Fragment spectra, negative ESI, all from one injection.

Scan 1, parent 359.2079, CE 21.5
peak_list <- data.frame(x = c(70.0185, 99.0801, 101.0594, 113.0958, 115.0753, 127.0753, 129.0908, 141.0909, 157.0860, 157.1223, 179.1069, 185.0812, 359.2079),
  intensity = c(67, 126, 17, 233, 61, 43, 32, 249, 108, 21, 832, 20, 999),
  ann = c(NA, NA, NA, NA, NA, NA, NA, NA, "C8H13O3-", NA, "C11H15O2- (loss of C7H16O5)", NA, "C18H31O7- precursor"))
Result: Ion formula probably C18H31O7-. Estimated probability 0.79. The spectrum may be mixed. Elutes at 76 s.

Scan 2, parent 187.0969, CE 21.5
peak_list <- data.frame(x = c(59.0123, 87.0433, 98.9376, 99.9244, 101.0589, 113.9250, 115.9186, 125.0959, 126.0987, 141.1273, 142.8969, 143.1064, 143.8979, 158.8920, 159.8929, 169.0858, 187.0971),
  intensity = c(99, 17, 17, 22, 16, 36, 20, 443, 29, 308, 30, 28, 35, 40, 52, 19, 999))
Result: Ion formula C9H15O4-; adduct and structure open. The spectrum may be mixed. Elutes at 76 s.

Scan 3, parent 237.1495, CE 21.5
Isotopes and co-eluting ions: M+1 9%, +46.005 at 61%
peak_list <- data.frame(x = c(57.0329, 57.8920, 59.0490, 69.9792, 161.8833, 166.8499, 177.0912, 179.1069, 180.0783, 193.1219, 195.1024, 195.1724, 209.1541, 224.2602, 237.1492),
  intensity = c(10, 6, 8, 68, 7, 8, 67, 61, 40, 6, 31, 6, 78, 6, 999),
  ann = c(NA, NA, NA, NA, NA, NA, "C11H13O2- (loss of C3H8O)", "C11H15O2- (loss of C3H6O)", "C10H12O3-•", NA, "C11H15O3- (loss of C3H6)", NA, "C13H21O2- (loss of CO)", NA, "C14H21O3- precursor"))
Result: Likely formula C14H22O3 ([M-H]-, ion C14H21O3-). Estimated probability 0.84. Elutes at 78 s.

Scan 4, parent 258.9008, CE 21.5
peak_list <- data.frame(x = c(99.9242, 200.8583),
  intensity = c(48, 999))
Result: Likely inorganic or metal-containing ion. A better scan would help confirm this. Estimated probability 0.78. Elutes at 78 s.

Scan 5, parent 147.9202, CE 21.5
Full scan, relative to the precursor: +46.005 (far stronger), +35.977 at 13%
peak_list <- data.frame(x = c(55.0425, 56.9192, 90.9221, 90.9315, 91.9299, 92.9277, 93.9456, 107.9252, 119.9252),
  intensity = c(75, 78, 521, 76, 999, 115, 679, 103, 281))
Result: Likely inorganic or metal-containing ion. Estimated probability 0.80. Elutes at 78 s.

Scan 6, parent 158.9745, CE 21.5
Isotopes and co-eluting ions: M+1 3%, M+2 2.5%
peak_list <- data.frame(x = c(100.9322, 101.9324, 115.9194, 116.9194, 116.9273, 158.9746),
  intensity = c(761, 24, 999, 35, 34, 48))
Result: Likely inorganic or metal-containing ion. Estimated probability 0.80. Elutes at 78 s.

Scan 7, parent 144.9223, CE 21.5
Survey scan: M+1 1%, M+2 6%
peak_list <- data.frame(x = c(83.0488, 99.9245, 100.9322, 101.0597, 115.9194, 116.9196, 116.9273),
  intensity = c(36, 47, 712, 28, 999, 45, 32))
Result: Likely inorganic or metal-containing ion. Estimated probability 0.80. Elutes at 78 s.

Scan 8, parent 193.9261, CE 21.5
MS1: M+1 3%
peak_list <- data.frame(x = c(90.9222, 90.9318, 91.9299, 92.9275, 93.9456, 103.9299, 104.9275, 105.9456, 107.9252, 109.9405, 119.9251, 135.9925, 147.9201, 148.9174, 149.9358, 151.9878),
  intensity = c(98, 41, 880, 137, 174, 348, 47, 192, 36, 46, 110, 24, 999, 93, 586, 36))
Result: Likely inorganic or metal-containing ion. Estimated probability 0.80. Elutes at 79 s.

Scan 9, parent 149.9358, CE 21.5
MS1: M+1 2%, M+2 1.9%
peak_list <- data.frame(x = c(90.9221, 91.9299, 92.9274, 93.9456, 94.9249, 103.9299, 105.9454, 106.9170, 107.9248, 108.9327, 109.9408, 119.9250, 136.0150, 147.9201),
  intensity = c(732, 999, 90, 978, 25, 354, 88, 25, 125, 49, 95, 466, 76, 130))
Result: Likely inorganic or metal-containing ion. Estimated probability 0.80. Elutes at 79 s.

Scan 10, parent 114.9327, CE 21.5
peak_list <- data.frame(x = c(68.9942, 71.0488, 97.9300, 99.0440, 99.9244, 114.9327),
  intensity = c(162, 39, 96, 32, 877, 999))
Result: Likely inorganic or metal-containing ion. A better scan would help confirm this. Estimated probability 0.78. The spectrum may be mixed. Elutes at 79 s.

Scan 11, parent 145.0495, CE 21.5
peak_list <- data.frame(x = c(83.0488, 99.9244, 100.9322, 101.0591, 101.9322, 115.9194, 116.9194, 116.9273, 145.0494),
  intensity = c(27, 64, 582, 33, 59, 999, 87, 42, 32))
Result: Likely inorganic or metal-containing ion. Estimated probability 0.80. The spectrum may be mixed. Elutes at 79 s.

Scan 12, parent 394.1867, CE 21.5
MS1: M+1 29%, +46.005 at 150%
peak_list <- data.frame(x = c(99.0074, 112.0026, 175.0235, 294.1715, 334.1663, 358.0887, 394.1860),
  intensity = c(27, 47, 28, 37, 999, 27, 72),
  ann = c(NA, NA, NA, NA, "C18H24NO5- (loss of C2H4O2)", NA, "C20H28NO7- precursor"))
Result: Ion formula probably C20H28NO7-. Estimated probability 0.78. Elutes at 80 s.

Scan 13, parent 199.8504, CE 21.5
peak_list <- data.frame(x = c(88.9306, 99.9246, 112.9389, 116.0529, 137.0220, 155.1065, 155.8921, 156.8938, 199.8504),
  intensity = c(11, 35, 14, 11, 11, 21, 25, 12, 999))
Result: Likely inorganic or metal-containing ion. Estimated probability 0.80. Elutes at 80 s.

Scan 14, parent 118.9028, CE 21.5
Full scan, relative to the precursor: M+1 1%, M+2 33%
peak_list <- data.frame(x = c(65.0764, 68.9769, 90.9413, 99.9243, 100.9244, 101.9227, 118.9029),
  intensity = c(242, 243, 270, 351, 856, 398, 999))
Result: Likely inorganic or metal-containing ion. A better scan would help confirm this. Estimated probability 0.78. Elutes at 80 s.

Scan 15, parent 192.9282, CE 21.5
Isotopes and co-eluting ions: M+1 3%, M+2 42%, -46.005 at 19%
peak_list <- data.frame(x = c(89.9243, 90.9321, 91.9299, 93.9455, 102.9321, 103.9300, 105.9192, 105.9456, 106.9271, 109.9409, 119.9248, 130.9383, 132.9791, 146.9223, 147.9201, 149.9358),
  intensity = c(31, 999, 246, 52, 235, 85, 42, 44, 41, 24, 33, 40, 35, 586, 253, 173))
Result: Likely inorganic or metal-containing ion. Estimated probability 0.80. Elutes at 80 s.

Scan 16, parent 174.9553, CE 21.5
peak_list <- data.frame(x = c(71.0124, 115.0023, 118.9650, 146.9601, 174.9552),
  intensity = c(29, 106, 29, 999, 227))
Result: Likely inorganic or metal-containing ion. Estimated probability 0.80. Elutes at 80 s.

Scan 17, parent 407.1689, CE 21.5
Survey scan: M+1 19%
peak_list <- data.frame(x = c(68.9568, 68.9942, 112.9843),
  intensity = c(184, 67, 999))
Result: Ion formula C19H26F3O6-; adduct and structure open. Another ion of the same compound would help confirm this. Elutes at 80 s.

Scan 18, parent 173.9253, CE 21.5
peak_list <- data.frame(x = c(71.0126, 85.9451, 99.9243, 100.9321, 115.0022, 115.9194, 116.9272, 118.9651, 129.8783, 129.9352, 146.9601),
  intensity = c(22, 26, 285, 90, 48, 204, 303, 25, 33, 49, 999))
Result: Likely inorganic or metal-containing ion. Estimated probability 0.80. Elutes at 81 s.

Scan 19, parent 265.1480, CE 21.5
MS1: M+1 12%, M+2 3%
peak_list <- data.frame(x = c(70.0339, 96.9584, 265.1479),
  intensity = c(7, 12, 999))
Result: Ion formula C12H25O4S-; adduct and structure open. A better scan would help confirm this. Elutes at 82 s.

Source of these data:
Species: Solanum lycopersicum
MS platform: Thermo Q Exactive Plus Orbitrap
Method: C30 reversed phase, negative mode
Strain: Moneymaker
Material: roots
Extract: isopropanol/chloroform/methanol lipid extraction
Treatment: hypoxia (48 h waterlogging)
Sample: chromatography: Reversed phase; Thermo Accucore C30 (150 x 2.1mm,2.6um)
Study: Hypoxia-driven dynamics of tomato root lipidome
